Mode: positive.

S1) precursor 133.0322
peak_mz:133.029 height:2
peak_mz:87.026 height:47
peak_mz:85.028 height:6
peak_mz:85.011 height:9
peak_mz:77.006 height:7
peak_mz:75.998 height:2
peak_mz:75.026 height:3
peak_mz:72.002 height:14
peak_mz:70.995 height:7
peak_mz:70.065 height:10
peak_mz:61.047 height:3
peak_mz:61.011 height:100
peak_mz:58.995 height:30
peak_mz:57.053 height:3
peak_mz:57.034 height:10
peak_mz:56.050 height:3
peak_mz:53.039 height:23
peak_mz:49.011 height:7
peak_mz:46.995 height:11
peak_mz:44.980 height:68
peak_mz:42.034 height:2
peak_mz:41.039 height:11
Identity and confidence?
Losses from the precursor: CH2O2 to 87.026. Small ions: 85.028 C4H5O2+, 57.034 C3H5O+, 41.039 C3H5+.

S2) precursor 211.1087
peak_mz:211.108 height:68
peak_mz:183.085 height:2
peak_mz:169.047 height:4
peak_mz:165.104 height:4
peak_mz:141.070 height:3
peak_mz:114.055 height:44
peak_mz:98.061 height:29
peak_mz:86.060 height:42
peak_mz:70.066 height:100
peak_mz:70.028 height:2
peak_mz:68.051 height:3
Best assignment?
Tentatively Cyclic-Pro-hyp, O=C1C2CC(O)CN2C(=O)C2CCCN12 or a related isomer (C10H14N2O3, [M+H]+). Likely class: Carboxylic acids and derivatives.
Ranked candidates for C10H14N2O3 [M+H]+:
- 59% Cyclic-Pro-hyp, O=C1C2CC(O)CN2C(=O)C2CCCN12
- 41% other

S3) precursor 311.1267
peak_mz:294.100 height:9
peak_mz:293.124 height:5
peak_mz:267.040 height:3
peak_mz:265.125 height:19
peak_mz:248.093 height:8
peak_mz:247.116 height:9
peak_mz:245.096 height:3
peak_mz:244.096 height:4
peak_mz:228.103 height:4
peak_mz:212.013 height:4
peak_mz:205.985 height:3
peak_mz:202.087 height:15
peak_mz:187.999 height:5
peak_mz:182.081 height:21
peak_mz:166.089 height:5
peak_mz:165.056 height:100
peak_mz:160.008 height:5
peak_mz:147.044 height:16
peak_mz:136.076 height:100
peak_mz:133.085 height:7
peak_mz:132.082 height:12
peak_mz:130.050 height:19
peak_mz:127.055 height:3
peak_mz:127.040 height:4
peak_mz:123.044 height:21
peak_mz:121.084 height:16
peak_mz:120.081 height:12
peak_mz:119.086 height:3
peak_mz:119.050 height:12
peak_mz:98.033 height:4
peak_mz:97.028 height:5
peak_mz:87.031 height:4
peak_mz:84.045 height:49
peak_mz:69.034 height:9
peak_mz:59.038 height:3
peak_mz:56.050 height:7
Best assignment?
Small ions: 136.076 C8H10NO+, 123.044 C7H7O2+, 69.034 C4H5O+. Possible markers: 136.076 (tyrosine immonium).

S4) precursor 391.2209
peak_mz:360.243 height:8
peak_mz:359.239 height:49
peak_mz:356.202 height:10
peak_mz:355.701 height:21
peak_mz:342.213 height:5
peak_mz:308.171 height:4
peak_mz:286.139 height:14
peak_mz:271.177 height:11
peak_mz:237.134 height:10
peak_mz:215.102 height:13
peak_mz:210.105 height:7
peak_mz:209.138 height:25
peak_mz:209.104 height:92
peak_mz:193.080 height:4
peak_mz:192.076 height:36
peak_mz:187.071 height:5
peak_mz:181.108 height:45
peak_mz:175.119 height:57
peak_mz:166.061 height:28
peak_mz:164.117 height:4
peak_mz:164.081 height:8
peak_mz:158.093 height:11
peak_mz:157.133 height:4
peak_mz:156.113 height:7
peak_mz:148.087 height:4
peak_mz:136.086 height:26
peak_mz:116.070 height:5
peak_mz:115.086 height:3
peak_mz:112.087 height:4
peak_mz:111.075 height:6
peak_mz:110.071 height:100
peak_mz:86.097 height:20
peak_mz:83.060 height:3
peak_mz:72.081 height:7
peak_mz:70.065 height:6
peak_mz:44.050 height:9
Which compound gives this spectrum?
Small ions: 136.086 C7H10N3+, 110.071 C5H8N3+, 86.097 C5H12N+. Possible markers: 110.071 (histidine immonium), 86.097 (leucine or isoleucine immonium).

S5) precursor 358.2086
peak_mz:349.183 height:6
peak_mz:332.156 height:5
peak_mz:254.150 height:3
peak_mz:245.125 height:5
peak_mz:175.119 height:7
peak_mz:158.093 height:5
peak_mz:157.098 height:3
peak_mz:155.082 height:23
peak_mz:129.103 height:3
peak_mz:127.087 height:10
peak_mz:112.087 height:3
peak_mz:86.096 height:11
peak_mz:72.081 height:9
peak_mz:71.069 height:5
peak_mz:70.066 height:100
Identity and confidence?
Tentative composition C15H28N5O5+.

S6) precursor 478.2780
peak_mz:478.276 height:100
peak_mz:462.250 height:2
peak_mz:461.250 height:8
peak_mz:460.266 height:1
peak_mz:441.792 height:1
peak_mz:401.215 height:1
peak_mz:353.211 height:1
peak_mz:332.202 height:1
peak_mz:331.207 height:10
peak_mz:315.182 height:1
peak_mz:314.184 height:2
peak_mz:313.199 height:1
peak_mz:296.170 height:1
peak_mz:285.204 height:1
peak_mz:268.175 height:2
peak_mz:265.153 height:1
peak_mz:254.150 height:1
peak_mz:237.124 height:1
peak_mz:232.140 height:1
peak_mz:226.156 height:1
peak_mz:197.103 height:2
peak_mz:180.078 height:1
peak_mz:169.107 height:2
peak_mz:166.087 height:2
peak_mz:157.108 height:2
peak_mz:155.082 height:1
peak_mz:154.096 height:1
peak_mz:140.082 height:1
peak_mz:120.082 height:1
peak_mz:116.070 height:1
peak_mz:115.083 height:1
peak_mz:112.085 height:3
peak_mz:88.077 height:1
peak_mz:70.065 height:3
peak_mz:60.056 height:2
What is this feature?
Likely formula C22H35N7O5 ([M+H]+, ion C22H36N7O5+). Likely class: Polypeptides.
Ranked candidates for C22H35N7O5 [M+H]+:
- 22% CC(C)C(NC(=O)CNC(=O)C(N)CCCNC(=N)N)C(=O)NC(Cc1ccccc1)C(=O)O (in silico)
- 78% other

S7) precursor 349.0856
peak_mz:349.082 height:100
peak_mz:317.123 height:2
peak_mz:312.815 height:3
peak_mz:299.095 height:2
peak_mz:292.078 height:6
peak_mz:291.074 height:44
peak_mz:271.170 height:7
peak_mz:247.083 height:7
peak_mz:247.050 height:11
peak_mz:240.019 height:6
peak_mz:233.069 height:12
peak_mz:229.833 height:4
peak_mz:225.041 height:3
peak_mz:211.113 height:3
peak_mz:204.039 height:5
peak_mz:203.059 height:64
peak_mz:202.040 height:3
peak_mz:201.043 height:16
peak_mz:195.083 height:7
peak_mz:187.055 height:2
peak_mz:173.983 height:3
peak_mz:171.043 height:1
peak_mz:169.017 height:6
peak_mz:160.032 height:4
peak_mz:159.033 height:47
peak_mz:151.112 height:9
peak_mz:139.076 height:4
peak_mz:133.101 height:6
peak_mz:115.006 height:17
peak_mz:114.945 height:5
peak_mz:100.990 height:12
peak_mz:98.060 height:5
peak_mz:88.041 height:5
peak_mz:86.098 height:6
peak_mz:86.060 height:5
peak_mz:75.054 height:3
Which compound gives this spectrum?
Small ions: 133.101 C10H13+, 98.060 C5H8NO+, 86.060 C4H8NO+.

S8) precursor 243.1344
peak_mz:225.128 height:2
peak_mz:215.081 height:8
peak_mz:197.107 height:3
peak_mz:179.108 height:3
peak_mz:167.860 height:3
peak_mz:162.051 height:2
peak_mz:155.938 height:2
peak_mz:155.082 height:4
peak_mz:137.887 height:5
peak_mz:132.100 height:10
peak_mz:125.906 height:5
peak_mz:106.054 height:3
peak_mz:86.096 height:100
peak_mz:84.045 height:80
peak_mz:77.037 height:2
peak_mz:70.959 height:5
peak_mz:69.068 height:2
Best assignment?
Tentative formulas, best first: C11H19N2O4+ (score 0.76, explains 36%). If right, neutral C11H18N2O4, [M+H]+. Small ions: 86.096 C5H12N+, 84.045 C4H6NO+. Possible markers: 86.096 (leucine or isoleucine immonium), 84.045 (glutamate or glutamine fragment).

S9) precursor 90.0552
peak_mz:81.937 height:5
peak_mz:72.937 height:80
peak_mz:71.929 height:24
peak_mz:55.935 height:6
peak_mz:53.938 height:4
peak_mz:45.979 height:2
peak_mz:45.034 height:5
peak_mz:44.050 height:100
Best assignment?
Likely formula C3H7NO2 ([M+H]+, ion C3H8NO2+). Much of the strong signal is not assigned to this ion.

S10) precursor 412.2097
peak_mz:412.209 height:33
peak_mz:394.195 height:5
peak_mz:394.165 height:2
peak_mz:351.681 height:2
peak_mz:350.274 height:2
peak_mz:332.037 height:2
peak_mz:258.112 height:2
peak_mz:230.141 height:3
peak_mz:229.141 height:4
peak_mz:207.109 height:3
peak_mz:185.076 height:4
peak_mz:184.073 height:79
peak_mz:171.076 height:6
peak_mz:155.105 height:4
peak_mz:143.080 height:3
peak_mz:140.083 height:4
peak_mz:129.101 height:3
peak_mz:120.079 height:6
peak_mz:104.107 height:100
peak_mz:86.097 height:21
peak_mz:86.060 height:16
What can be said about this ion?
Small ions: 171.076 C7H11N2O3+, 104.107 C5H14NO+, 86.060 C4H8NO+. Possible markers: 104.107 (choline).

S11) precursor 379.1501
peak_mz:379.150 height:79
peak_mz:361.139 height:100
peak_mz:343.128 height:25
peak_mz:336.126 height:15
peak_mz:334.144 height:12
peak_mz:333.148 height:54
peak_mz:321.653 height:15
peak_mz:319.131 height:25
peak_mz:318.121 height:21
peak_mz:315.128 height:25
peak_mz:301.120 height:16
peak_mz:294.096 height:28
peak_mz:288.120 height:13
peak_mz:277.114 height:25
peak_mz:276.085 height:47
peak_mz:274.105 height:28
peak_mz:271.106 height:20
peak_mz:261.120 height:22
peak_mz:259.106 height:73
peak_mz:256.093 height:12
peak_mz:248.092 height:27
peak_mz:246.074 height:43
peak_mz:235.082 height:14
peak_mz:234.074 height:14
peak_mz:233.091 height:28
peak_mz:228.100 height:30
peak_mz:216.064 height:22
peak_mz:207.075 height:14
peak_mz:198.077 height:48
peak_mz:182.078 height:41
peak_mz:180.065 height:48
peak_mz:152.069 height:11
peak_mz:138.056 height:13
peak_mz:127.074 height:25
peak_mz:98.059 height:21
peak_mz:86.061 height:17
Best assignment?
Likely formula C18H22N2O7 ([M+H]+, ion C18H23N2O7+).

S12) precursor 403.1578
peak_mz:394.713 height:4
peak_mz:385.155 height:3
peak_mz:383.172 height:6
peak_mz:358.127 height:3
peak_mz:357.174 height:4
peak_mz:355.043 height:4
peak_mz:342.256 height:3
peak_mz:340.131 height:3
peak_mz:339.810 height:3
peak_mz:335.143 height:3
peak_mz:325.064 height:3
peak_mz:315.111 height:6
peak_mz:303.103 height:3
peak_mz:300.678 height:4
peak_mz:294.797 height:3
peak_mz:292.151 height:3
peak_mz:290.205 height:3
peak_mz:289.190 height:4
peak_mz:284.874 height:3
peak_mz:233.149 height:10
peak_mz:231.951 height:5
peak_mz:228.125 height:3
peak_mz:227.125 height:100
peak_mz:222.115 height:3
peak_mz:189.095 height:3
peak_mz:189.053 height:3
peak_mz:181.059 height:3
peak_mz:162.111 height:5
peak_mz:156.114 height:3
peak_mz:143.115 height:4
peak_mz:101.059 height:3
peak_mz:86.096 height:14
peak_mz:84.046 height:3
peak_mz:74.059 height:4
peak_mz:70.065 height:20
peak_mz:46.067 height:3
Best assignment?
Losses from the precursor: C6H8O6 to 227.125. Small ions: 86.096 C5H12N+, 70.065 C4H8N+. Possible markers: 70.065 (proline immonium).

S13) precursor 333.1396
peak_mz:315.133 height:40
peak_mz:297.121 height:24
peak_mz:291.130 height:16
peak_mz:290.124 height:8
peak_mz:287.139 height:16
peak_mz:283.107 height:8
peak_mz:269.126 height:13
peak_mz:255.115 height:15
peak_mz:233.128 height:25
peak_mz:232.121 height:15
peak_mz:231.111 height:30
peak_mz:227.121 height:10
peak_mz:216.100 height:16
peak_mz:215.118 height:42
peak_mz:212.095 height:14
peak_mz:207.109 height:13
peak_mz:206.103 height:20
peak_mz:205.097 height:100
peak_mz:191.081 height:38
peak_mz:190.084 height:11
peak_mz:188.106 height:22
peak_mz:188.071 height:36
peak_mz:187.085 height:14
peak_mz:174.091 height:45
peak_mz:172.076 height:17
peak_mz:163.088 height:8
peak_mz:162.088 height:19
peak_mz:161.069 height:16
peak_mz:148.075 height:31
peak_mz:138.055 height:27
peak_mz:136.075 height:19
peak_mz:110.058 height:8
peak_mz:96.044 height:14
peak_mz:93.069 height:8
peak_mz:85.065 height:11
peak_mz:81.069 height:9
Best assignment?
Small ions: 138.055 C7H8NO2+, 96.044 C5H6NO+, 85.065 C5H9O+.

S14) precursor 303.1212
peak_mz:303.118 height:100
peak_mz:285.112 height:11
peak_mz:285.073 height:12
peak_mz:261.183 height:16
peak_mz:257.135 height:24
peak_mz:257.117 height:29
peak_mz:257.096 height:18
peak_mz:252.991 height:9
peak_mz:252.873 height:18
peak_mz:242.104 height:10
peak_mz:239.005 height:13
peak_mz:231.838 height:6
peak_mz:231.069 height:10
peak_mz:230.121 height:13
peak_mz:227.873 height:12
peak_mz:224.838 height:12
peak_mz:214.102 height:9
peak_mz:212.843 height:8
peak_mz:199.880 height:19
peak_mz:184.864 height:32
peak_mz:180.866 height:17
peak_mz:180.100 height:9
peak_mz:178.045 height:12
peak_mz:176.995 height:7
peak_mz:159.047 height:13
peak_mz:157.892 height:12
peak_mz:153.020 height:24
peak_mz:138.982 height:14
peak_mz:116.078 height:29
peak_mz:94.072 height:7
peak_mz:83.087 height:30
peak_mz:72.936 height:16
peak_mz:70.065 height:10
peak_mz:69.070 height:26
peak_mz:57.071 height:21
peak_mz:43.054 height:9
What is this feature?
Small ions: 70.065 C4H8N+, 69.070 C5H9+, 43.054 C3H7+. Possible markers: 70.065 (proline immonium).

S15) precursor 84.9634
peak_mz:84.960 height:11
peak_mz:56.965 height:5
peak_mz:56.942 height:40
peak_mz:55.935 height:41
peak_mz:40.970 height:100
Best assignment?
Likely inorganic or metal-containing ion.

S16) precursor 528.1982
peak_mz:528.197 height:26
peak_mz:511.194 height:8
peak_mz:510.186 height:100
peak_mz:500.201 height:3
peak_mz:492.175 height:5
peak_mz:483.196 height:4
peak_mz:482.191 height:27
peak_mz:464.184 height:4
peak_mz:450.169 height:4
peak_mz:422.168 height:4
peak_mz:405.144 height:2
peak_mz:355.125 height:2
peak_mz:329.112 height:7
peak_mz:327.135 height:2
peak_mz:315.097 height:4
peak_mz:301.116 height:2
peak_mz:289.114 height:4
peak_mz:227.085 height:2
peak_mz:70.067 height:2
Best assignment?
Tentative composition C26H30N3O9+.

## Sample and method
Source: Homo sapiens
Acquired on: 6545 Q-TOF LC/MS
Study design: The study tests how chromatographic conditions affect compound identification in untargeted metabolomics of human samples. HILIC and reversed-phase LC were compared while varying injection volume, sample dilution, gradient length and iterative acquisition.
Dose: 25 uL injection
Title: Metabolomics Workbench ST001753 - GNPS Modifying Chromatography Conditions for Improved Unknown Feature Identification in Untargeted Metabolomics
